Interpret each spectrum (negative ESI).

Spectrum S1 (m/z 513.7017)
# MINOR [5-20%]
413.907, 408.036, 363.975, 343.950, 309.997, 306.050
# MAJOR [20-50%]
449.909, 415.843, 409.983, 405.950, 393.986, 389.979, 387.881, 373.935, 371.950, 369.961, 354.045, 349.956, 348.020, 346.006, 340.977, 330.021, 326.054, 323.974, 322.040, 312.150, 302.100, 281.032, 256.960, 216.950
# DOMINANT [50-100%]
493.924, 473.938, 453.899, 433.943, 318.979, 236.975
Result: Reads as inorganic or metal-containing ion. (p = 0.65). Retention 9.7 min. Energy setting: 20.

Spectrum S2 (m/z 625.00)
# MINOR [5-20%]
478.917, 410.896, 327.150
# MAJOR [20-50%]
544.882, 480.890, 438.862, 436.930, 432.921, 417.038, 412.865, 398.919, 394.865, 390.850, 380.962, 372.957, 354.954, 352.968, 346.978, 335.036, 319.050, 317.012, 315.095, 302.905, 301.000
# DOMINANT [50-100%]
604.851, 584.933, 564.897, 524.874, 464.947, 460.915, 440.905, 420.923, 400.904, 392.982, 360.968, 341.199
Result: Reads as inorganic or metal-containing ion. (p = 0.65). Retention 9.7 min. Energy setting: 20.

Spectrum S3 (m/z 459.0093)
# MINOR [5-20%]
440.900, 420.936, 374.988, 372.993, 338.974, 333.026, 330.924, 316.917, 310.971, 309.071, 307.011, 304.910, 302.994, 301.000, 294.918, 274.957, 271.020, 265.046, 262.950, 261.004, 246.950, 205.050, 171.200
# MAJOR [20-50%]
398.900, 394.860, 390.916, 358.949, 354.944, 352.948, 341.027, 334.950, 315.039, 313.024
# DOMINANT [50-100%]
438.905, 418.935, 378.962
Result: Reads as inorganic or metal-containing ion. (p = 0.65). Retention 9.8 min. Energy setting: 20.

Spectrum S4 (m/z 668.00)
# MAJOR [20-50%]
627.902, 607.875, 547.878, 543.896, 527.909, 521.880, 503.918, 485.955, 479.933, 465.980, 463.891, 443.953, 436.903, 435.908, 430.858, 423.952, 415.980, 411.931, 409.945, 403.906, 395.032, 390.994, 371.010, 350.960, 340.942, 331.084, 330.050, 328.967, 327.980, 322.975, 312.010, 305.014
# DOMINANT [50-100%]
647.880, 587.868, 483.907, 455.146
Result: Reads as inorganic or metal-containing ion. (p = 0.65). Retention 9.9 min. Energy setting: 20.

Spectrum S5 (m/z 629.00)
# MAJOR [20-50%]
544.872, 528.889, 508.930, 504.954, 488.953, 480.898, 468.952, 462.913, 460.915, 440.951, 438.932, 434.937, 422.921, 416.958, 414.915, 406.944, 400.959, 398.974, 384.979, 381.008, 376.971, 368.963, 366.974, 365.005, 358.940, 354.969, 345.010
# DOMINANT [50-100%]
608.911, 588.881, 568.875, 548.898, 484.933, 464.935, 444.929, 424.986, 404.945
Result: Reads as inorganic or metal-containing ion. (p = 0.65). Retention 10.0 min. Energy setting: 20.

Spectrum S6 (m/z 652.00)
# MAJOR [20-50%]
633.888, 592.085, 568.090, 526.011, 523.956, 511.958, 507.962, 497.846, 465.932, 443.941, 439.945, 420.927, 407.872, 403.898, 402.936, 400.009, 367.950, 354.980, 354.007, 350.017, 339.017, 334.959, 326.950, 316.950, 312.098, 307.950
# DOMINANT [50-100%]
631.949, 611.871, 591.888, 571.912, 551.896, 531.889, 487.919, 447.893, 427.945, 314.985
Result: Reads as inorganic or metal-containing ion. (p = 0.65). Retention 10.1 min. Energy setting: 20.

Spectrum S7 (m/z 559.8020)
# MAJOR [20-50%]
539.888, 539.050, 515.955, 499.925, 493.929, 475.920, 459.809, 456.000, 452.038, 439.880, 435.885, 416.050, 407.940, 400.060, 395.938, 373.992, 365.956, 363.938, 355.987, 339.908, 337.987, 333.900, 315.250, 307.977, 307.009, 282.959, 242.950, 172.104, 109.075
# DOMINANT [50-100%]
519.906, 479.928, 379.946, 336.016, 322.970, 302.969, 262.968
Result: Reads as inorganic or metal-containing ion. (p = 0.65). Retention 10.1 min. Energy setting: 20.

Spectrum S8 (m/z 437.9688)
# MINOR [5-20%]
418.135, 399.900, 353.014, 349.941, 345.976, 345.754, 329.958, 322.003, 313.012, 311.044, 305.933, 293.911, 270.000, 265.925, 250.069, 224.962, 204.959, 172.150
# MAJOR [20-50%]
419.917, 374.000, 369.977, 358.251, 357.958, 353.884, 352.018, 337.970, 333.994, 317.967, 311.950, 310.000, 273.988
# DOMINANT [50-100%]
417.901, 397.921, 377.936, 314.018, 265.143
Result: Reads as inorganic or metal-containing ion. (p = 0.65). Retention 10.2 min. Energy setting: 20.

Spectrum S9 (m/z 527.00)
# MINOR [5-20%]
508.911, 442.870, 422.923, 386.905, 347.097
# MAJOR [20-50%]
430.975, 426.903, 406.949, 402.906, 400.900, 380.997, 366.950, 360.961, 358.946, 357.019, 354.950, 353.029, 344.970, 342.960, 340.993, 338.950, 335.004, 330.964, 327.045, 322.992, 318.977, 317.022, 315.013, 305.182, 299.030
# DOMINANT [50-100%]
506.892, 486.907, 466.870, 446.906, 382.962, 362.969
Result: Reads as inorganic or metal-containing ion. (p = 0.65). Retention 10.3 min. Energy setting: 20.

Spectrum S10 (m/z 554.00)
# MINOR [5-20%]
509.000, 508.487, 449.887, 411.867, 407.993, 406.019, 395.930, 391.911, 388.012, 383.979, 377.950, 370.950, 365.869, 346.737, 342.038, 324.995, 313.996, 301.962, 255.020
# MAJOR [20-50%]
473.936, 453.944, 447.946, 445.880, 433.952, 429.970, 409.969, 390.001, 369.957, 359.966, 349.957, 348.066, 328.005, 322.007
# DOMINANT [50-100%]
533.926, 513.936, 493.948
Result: Reads as inorganic or metal-containing ion. (p = 0.65). Retention 10.4 min. Energy setting: 20.

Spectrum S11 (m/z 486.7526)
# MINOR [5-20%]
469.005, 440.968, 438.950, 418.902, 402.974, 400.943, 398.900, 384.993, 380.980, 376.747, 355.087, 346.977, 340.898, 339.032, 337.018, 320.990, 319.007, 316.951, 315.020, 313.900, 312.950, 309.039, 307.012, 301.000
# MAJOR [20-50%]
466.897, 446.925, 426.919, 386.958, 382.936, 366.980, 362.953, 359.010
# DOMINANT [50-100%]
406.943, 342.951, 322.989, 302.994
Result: Reads as inorganic or metal-containing ion. (p = 0.65). Retention 10.4 min. Energy setting: 20.

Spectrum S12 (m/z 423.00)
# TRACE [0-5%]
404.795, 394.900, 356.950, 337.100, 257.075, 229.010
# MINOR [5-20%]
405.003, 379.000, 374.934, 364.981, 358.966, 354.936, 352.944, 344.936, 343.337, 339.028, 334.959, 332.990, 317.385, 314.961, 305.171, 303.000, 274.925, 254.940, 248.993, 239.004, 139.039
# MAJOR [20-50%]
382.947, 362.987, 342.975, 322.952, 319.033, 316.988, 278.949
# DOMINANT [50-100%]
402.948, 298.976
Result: Reads as inorganic or metal-containing ion. (p = 0.65). Retention 10.4 min. Energy setting: 20.

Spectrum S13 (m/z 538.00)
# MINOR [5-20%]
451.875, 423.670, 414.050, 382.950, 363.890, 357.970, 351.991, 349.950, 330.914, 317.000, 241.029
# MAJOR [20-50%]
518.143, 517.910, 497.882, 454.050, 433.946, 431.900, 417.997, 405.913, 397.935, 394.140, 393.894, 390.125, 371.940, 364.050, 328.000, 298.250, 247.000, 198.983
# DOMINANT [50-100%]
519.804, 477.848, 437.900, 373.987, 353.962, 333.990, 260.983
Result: Reads as inorganic or metal-containing ion. (p = 0.65). Retention 10.6 min. Energy setting: 20.

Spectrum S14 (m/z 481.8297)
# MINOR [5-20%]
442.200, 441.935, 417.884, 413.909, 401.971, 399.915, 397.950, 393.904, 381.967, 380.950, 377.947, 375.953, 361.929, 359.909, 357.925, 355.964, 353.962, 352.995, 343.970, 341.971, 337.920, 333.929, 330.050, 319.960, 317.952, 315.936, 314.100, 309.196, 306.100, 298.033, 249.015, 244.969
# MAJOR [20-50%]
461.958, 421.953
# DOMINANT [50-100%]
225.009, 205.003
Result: Reads as inorganic or metal-containing ion. (p = 0.65). Retention 10.7 min. Energy setting: 20.

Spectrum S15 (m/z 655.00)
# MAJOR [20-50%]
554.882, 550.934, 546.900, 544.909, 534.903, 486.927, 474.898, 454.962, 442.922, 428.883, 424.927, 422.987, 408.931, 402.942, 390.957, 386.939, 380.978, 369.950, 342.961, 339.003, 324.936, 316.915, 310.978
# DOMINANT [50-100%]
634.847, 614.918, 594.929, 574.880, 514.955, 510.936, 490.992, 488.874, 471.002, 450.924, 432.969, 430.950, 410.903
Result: Reads as inorganic or metal-containing ion. (p = 0.65). Retention 10.7 min. Energy setting: 20.

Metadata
Organism: Mus musculus
Mass spectrometer: ABI Sciex 5500 QTrap
Study design: Lipidomics of mouse embryonic lenses at E18.5 comparing Gpx4 knockout with wild type to test how GPX4 loss affects phospholipids and oxidized phospholipids. Four pooled lens samples per genotype were each acquired with three scan types.
Material: embryonic eye lens
Time: embryonic day 18.5
Method: precursor scan 283, negative mode, C18
Genotype: wild type
Sample metadata: chromatography: Reversed phase; Thermo Accucore C18 (100 x 4.6mm, 2um)
Study: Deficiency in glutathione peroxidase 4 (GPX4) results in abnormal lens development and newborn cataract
